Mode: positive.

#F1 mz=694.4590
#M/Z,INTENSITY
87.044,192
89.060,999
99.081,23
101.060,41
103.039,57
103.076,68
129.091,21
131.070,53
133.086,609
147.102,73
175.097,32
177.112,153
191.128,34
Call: Likely formula C31H64O15 ([M+NH4]+, ion C31H68NO15+). Confidence 0.85. Eluted at 343 s.
Peak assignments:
  177.112 = C8H17O4+
  147.102 = C7H15O3+
  133.086 = C6H13O3+
  131.070 = C6H11O3+
  103.076 = C5H11O2+
  103.039 = C4H7O3+
  101.060 = C5H9O2+
  89.060 = C4H9O2+
  87.044 = C4H7O2+

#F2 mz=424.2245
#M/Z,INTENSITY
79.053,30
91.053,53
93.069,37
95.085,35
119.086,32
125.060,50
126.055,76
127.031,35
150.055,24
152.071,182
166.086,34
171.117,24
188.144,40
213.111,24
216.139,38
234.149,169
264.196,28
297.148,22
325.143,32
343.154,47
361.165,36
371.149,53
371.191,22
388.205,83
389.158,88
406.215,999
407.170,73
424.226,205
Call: Fragments with one fitting formula: 152.071 C8H10NO2+, 126.055 C6H8NO2+. Candidate ion formulas, none certain: C23H35ClNO4+ 0.13. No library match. Eluted at 345 s.

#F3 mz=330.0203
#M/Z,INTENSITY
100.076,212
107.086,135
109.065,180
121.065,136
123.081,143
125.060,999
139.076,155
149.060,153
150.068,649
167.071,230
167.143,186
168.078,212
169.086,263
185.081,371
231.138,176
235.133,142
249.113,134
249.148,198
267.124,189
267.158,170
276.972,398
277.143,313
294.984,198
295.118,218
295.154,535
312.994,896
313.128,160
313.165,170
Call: Mass differences fit NH3 to 312.994, H2O + NH3 to 294.984. Fragments with one fitting formula: 125.060 C7H9O2+, 123.081 C8H11O+, 121.065 C8H9O+, 109.065 C7H9O+, 107.086 C8H11+, 100.076 C5H10NO+. Candidate ion formulas, none certain: C13H13ClNO5S+ 0.32; C12H13NO6PS+ 0.27. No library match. Eluted at 350 s.

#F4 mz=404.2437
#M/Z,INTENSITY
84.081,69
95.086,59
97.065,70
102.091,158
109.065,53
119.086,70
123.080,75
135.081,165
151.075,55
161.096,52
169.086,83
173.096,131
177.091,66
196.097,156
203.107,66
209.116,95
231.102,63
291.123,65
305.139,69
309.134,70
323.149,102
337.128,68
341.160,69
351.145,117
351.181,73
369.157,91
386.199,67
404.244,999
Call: Best ion formula, uncertain: C23H34NO5+. Confidence 0.81. Eluted at 351 s.
Peak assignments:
  404.244 = precursor
  305.139 = C17H21O5+ (C6H13N lost)
  291.123 = C16H19O5+
  231.102 = C14H15O3+
  209.116 = C12H17O3+
  203.107 = C13H15O2+
  196.097 = C10H14NO3+
  177.091 = C11H13O2+
  173.096 = C12H13O+
  169.086 = C9H13O3+
  161.096 = C11H13O+
  151.075 = C9H11O2+
  135.081 = C9H11O+
  123.080 = C8H11O+
  119.086 = C9H11+
  109.065 = C7H9O+
  102.091 = C5H12NO+
  97.065 = C6H9O+
  95.086 = C7H11+
  84.081 = C5H10N+

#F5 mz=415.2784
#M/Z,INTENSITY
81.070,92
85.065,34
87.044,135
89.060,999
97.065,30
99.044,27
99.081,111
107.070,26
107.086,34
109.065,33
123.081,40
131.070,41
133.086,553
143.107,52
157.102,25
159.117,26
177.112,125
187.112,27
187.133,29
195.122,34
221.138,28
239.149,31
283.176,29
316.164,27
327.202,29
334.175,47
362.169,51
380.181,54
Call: Fragments with one fitting formula: 143.107 C8H15O2+, 133.086 C6H13O3+, 99.081 C6H11O+, 89.060 C4H9O2+, 87.044 C4H7O2+, 81.070 C6H9+. Commonly read as 133.086 (polyethylene glycol unit), 89.060 (polyethylene glycol unit), though other structures fit. No formula scored well. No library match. Eluted at 355 s.

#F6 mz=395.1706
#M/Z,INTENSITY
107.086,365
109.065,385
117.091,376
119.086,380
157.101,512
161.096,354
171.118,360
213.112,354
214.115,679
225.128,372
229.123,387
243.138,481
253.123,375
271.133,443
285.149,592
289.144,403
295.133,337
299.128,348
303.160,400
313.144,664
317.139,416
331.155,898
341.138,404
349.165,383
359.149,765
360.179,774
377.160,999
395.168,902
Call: Likely formula C20H26O8 ([M+H]+, ion C20H27O8+). Confidence 0.85. Eluted at 356 s.
Peak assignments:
  395.168 = precursor
  377.160 = C20H25O7+ (H2O lost)
  359.149 = C20H23O6+ (2 H2O lost)
  349.165 = C19H25O6+ (CH2O2 lost)
  341.138 = C20H21O5+ (3 H2O lost)
  331.155 = C19H23O5+ (CH2O2 + H2O lost)
  317.139 = C18H21O5+ (C2H6O3 lost)
  313.144 = C19H21O4+ (CH6O4 lost)
  303.160 = C18H23O4+ (C2H4O4 lost)
  299.128 = C18H19O4+ (C2H8O4 lost)
  295.133 = C19H19O3+
  289.144 = C17H21O4+
  285.149 = C18H21O3+
  271.133 = C17H19O3+
  253.123 = C17H17O2+
  243.138 = C16H19O2+
  229.123 = C15H17O2+
  225.128 = C16H17O+
  213.112 = C11H17O4+
  171.118 = C13H15+
  161.096 = C11H13O+
  157.101 = C12H13+
  119.086 = C9H11+
  117.091 = C6H13O2+
  109.065 = C7H9O+
  107.086 = C8H11+

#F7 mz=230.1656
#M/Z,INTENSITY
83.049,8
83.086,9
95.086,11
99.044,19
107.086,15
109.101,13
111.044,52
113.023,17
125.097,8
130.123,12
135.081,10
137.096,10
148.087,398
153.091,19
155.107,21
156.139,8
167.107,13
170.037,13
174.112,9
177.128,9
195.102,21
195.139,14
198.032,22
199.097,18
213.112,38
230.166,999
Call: Fragments with one fitting formula: 148.087 C8H10N3+. No formula scored well. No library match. Eluted at 363 s.

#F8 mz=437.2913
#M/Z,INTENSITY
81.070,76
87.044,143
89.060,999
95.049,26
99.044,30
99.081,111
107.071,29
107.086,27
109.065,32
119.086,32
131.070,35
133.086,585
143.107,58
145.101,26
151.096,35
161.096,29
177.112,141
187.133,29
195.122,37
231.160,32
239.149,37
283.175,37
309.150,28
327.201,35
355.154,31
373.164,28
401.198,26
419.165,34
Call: Fragments with one fitting formula: 143.107 C8H15O2+, 133.086 C6H13O3+, 99.081 C6H11O+, 89.060 C4H9O2+, 87.044 C4H7O2+, 81.070 C6H9+. Commonly read as 133.086 (polyethylene glycol unit), 89.060 (polyethylene glycol unit), though other structures fit. Candidate ion formulas, none certain: C25H41O6+ 0.39. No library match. Eluted at 363 s.

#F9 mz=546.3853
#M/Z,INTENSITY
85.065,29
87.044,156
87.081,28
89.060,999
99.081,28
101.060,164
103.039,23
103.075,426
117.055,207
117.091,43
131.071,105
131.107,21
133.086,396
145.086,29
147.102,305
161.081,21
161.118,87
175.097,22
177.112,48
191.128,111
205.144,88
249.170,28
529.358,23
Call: Best ion formula, uncertain: C25H56NO11+. Confidence 0.61. Eluted at 364 s.
Candidates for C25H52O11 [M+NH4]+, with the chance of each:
  CCCCOCCOCCOCCOCCOCCOCCOCCOCCOCCOCCOC, p=24%
  other, p=76%
Peak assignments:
  205.144 = C10H21O4+
  191.128 = C9H19O4+
  177.112 = C8H17O4+
  161.118 = C8H17O3+
  147.102 = C7H15O3+
  133.086 = C6H13O3+
  131.071 = C6H11O3+
  117.091 = C6H13O2+
  117.055 = C5H9O3+
  103.075 = C5H11O2+
  101.060 = C5H9O2+
  89.060 = C4H9O2+
  87.044 = C4H7O2+

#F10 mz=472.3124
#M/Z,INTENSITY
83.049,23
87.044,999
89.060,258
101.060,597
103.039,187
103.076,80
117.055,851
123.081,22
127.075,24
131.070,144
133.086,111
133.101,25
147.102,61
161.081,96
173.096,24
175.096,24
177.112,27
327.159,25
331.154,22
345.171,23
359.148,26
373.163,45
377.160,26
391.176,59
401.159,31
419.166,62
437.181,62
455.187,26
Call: Best ion formula, uncertain: C21H46NO10+. This spectrum alone may not be enough to confirm it. Confidence 0.67. Eluted at 367 s.
Peak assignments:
  161.081 = C7H13O4+
  147.102 = C7H15O3+
  133.086 = C6H13O3+
  131.070 = C6H11O3+
  117.055 = C5H9O3+
  103.076 = C5H11O2+
  103.039 = C4H7O3+
  101.060 = C5H9O2+
  89.060 = C4H9O2+
  87.044 = C4H7O2+

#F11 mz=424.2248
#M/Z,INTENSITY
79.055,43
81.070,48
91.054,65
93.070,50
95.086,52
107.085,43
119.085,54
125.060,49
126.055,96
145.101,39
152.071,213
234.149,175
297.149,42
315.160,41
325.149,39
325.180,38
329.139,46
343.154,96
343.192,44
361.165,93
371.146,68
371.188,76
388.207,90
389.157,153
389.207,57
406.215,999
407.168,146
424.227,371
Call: Likely formula C23H34ClNO4 ([M+H]+, ion C23H35ClNO4+). A better scan would help confirm this. Confidence 0.83. Eluted at 374 s.
Peak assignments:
  424.227 = precursor
  406.215 = C23H33ClNO3+ (H2O lost)
  234.149 = C14H20NO2+
  152.071 = C8H10NO2+
  126.055 = C6H8NO2+
  125.060 = C7H9O2+
  119.085 = C9H11+
  107.085 = C8H11+
  95.086 = C7H11+
  93.070 = C7H9+
  91.054 = C7H7+
  81.070 = C6H9+
  79.055 = C6H7+

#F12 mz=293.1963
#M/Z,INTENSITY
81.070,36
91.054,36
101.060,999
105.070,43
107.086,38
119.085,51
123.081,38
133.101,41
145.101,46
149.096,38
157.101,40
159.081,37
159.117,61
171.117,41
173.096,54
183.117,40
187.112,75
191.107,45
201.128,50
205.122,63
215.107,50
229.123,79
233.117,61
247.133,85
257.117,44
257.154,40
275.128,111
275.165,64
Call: Likely formula C14H28O6 ([M+H]+, ion C14H29O6+). Confidence 0.89. Eluted at 375 s.
Peak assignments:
  205.122 = C13H17O2+ (CH12O4 lost)
  191.107 = C12H15O2+
  159.117 = C12H15+
  157.101 = C12H13+
  145.101 = C11H13+
  133.101 = C10H13+
  119.085 = C9H11+
  105.070 = C8H9+
  101.060 = C5H9O2+

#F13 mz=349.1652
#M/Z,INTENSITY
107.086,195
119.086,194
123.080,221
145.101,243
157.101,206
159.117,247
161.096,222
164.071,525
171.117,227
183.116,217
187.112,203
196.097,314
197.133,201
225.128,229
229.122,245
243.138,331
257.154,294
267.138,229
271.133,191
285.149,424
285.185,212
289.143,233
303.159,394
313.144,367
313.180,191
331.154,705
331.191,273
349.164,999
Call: Likely formula C19H24O6 ([M+H]+, ion C19H25O6+). Confidence 0.86. Eluted at 381 s.
Peak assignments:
  349.164 = precursor
  331.154 = C19H23O5+ (H2O lost)
  313.144 = C19H21O4+ (2 H2O lost)
  303.159 = C18H23O4+ (CH2O2 lost)
  289.143 = C17H21O4+ (C2H4O2 lost)
  285.149 = C18H21O3+ (CH2O2 + H2O lost)
  271.133 = C17H19O3+ (C2H6O3 lost)
  267.138 = C18H19O2+ (CH6O4 lost)
  257.154 = C17H21O2+ (C2H4O4 lost)
  243.138 = C16H19O2+
  229.122 = C15H17O2+
  225.128 = C16H17O+
  197.133 = C15H17+
  187.112 = C13H15O+
  183.116 = C14H15+
  171.117 = C13H15+
  161.096 = C11H13O+
  159.117 = C12H15+
  157.101 = C12H13+
  145.101 = C11H13+
  123.080 = C8H11O+
  119.086 = C9H11+
  107.086 = C8H11+

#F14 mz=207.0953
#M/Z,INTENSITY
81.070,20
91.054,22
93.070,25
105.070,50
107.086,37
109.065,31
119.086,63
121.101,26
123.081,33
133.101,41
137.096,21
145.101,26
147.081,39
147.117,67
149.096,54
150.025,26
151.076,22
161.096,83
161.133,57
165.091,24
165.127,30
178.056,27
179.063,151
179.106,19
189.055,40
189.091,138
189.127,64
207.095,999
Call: Best ion formula, uncertain: C11H15N2S+. Eluted at 382 s.

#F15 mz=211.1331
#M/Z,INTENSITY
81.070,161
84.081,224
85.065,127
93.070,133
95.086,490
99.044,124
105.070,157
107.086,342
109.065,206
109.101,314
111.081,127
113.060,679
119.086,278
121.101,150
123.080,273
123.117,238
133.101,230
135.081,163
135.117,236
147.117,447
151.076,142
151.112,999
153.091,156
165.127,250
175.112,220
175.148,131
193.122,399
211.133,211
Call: Mass differences fit H2O to 193.122, CH2O2 to 165.127, C2H4O2 to 151.112, CH2O2 + H2O to 147.117. Fragments with one fitting formula: 165.127 C11H17O+, 153.091 C9H13O2+, 151.112 C10H15O+, 151.076 C9H11O2+, 147.117 C11H15+, 135.117 C10H15+, 135.081 C9H11O+, 133.101 C10H13+, 123.117 C9H15+, 123.080 C8H11O+, 121.101 C9H13+, 119.086 C9H11+, 113.060 C6H9O2+, 111.081 C7H11O+, 109.101 C8H13+, 109.065 C7H9O+, 107.086 C8H11+, 105.070 C8H9+, 99.044 C5H7O2+, 95.086 C7H11+, 93.070 C7H9+, 85.065 C5H9O+, 81.070 C6H9+. No formula scored well. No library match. Eluted at 383 s.

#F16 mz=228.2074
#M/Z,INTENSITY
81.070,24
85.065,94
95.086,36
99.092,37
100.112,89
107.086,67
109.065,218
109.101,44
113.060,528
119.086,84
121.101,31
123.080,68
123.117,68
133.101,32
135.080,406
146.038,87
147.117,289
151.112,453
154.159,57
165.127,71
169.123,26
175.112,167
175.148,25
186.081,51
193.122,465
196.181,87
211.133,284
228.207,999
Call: Mass differences fit CH4O to 196.181. Fragments with one fitting formula: 154.159 C10H20N+, 123.117 C9H15+, 109.101 C8H13+, 100.112 C6H14N+, 99.092 C5H11N2+, 95.086 C7H11+, 85.065 C5H9O+. No formula scored well. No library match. Eluted at 384 s.

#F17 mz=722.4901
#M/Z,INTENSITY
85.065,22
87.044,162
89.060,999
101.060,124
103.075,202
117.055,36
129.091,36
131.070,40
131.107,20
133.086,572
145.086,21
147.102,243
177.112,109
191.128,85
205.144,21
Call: Fragments with one fitting formula: 147.102 C7H15O3+, 133.086 C6H13O3+, 103.075 C5H11O2+, 101.060 C5H9O2+, 89.060 C4H9O2+, 87.044 C4H7O2+. Commonly read as 133.086 (polyethylene glycol unit), 89.060 (polyethylene glycol unit), though other structures fit. No formula scored well. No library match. Eluted at 388 s.

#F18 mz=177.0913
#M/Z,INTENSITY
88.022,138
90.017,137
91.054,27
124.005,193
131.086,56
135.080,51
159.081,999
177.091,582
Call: Likely formula C11H12O2 ([M+H]+, ion C11H13O2+). Confidence 0.73. Eluted at 389 s.
Peak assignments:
  177.091 = precursor
  159.081 = C11H11O+ (H2O lost)
  135.080 = C9H11O+ (C2H2O lost)
  131.086 = C10H11+ (CH2O2 lost)

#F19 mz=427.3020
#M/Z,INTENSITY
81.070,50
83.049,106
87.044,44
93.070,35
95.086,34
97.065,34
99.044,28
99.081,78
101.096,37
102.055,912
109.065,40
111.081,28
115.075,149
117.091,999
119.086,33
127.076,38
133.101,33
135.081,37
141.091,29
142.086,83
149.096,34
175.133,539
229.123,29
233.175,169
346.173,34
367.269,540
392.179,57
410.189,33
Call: Fragments with one fitting formula: 142.086 C7H12NO2+, 117.091 C6H13O2+, 115.075 C6H11O2+, 102.055 C4H8NO2+, 99.081 C6H11O+, 83.049 C5H7O+. Candidate ion formulas, none certain: C19H43N2O8+ 0.08. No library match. Eluted at 392 s.

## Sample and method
Source given for the study: environmental samples
MS platform: Q Exactive
Preparation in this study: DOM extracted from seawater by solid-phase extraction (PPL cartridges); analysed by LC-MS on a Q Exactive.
Sample metadata: setting: coral reef; extract: solid-phase extraction (PPL); method: Q Exactive LC-MS; material: coral reef seawater dissolved organic matter
Study: DOM - Curacao Coral Reef
MassIVE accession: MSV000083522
